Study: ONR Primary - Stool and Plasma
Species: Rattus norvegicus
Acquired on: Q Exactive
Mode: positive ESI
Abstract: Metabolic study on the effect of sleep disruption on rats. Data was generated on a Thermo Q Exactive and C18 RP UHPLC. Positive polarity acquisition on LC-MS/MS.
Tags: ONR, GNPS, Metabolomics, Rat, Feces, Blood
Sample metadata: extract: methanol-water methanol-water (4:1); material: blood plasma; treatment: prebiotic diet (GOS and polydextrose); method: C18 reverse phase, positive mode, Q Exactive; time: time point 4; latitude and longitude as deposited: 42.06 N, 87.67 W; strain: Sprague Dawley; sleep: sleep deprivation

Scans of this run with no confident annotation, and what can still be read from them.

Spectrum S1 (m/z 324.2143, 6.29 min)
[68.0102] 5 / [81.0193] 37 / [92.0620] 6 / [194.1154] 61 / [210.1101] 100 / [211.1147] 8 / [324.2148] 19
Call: Formula candidates: C16H31NNaO4+ (91% of fragment height). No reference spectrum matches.

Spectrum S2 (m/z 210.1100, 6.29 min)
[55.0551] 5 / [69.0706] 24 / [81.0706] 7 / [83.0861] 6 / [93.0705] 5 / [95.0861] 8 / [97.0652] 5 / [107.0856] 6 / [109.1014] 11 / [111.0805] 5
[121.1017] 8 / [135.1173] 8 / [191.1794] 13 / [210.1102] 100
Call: Fragments with one fitting formula: 111.0805 C7H11O+, 109.1014 C8H13+, 97.0652 C6H9O+, 95.0861 C7H11+, 83.0861 C6H11+, 81.0706 C6H9+, 69.0706 C5H9+. Formula: undetermined. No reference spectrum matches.

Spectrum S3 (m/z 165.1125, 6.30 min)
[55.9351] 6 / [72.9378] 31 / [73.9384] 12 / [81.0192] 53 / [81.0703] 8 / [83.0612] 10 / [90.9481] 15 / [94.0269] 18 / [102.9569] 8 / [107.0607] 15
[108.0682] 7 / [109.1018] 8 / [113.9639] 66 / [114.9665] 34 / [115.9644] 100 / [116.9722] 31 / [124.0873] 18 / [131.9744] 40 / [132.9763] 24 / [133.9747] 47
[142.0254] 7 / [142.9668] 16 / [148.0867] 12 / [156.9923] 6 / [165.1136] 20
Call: Likely formula C8H12N4 ([M+H]+, ion C8H13N4+). Some main peaks are unassigned, so the spectrum may be mixed.
